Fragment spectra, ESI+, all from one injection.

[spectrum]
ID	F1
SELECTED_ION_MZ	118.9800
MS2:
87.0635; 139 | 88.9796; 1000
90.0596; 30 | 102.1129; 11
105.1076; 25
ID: Reads as inorganic or metal-containing ion. A better scan would help confirm this. (p = 0.78). Elutes at 14.0 min.

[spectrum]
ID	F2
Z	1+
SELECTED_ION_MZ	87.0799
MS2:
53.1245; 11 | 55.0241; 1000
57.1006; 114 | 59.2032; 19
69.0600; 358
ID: Tentative composition C5H11O+. A better scan would help confirm this. Much of the strong signal is not assigned to this ion. Elutes at 13.7 min.

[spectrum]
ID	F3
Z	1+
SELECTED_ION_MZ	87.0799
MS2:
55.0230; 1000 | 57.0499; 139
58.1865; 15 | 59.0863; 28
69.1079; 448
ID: Tentative composition C5H11O+. Much of the strong signal is not assigned to this ion. Elutes at 13.9 min.

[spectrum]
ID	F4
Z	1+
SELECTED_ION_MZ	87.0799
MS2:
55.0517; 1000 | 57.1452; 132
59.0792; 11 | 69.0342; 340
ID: Tentative composition C5H11O+. Much of the strong signal is not assigned to this ion. Elutes at 13.7 min.

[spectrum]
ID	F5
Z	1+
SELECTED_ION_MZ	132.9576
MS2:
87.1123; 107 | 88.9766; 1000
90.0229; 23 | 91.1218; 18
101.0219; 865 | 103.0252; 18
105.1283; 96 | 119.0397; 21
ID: Reads as inorganic or metal-containing ion. A better scan would help confirm this. (p = 0.66). Elutes at 13.9 min.

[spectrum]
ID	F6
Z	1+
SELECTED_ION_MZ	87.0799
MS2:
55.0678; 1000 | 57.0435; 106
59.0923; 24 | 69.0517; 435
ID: Tentative composition C5H11O+. A better scan would help confirm this. Much of the strong signal is not assigned to this ion. Elutes at 13.8 min.

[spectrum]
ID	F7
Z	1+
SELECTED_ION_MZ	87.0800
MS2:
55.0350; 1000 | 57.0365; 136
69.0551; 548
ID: Tentative composition C5H11O+. A better scan would help confirm this. Much of the strong signal is not assigned to this ion. Elutes at 13.9 min.

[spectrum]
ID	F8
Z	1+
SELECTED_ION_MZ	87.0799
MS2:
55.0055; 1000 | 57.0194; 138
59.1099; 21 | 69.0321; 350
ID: Tentative composition C5H11O+. Much of the strong signal is not assigned to this ion. Elutes at 13.7 min.

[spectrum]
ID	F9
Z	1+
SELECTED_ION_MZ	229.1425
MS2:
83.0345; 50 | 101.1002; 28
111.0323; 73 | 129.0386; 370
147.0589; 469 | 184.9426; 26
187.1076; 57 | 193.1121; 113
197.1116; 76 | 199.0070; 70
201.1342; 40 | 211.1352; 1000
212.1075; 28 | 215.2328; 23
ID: Tentative composition C12H21O4+. A better scan would help confirm this. Elutes at 14.0 min.

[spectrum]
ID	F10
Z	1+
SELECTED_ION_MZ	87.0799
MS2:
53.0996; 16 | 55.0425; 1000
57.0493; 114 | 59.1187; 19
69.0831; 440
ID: Tentative composition C5H11O+. Much of the strong signal is not assigned to this ion. Elutes at 13.9 min.

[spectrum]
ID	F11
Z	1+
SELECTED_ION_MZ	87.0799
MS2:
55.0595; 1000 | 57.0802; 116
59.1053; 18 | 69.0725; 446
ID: Tentative composition C5H11O+. Much of the strong signal is not assigned to this ion. Elutes at 14.0 min.

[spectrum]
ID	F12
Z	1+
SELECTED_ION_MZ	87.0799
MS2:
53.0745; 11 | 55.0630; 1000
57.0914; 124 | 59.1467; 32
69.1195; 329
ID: The ion is C5H11O+. A better scan would help confirm this. Much of the strong signal is not assigned to this ion. Elutes at 13.7 min.

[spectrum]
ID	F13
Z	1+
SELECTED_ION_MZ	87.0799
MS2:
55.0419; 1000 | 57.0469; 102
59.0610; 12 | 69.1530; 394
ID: The ion is C5H11O+. A better scan would help confirm this. Much of the strong signal is not assigned to this ion. Elutes at 13.8 min.

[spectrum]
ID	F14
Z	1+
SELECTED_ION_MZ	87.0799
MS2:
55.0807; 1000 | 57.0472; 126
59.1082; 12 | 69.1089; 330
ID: Tentative composition C5H11O+. A better scan would help confirm this. Much of the strong signal is not assigned to this ion. Elutes at 13.8 min.

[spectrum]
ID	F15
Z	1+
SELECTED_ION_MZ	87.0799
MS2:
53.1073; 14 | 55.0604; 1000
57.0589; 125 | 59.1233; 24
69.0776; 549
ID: Tentative composition C5H11O+. A better scan would help confirm this. Much of the strong signal is not assigned to this ion. Elutes at 14.0 min.

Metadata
Organism or sample type: Homo sapiens
Acquired on: LTQ Orbitrap Velos (Thermo Scientific)
Sample metadata: material: maternal plasma
Project: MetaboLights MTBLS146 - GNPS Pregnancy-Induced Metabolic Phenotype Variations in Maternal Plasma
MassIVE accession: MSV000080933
